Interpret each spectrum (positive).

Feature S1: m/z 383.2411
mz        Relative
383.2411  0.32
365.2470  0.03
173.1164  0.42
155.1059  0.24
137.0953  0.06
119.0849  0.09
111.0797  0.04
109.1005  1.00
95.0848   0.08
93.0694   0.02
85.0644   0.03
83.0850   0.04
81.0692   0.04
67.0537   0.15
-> Ranked ion formulas (unconfirmed): C21H35O6+ (92% of fragment height). Under C21H35O6+: main product ions: 173.1164 C9H17O3+, 155.1059 C9H15O2+, 137.0953 C9H13O+, 119.0849 C9H11+, 111.0797 C7H11O+, 109.1005 C8H13+, 95.0848 C7H11+, 67.0537 C5H7+. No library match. tR 9.4 min.

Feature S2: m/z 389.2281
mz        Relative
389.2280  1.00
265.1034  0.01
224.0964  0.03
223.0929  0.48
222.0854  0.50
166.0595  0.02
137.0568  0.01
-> Likely formula C21H34O5 ([M+Na]+, ion C21H34NaO5+). Confidence 0.88. tR 9.6 min.
Peak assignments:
- m/z 223.0929 C10H16NaO4+
- m/z 389.2280 C21H34NaO5+ precursor

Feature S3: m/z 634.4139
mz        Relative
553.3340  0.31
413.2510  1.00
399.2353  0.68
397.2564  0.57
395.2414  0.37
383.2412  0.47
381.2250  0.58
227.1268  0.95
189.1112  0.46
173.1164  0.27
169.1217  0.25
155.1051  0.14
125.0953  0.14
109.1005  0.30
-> Likely formula C32H56O11 ([M+NH4]+, ion C32H60NO11+). Another ion of the same compound would help confirm this. Confidence 0.88. tR 9.7 min.
Peak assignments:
- m/z 109.1005 C8H13+
- m/z 125.0953 C8H13O+
- m/z 155.1051 C9H15O2+
- m/z 169.1217 C10H17O2+
- m/z 173.1164 C9H17O3+
- m/z 189.1112 C9H17O4+
- m/z 227.1268 C12H19O4+
- m/z 383.2412 C21H35O6+
- m/z 397.2564 C22H37O6+
- m/z 399.2353 C21H35O7+
- m/z 413.2510 C22H37O7+
- m/z 553.3340 C30H49O9+ (loss of C2H11NO2)

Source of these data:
Source given for the study: environmental samples
Acquired on: LTQ Orbitrap Elite
Preparation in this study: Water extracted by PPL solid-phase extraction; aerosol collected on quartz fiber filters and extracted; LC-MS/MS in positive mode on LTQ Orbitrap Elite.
Sample metadata: method: LC-MS/MS positive mode, LTQ Orbitrap Elite; site: Border Field; setting: coastal air; material: aerosol; latitude and longitude as deposited: 32.54 N, 117.12 W
Project: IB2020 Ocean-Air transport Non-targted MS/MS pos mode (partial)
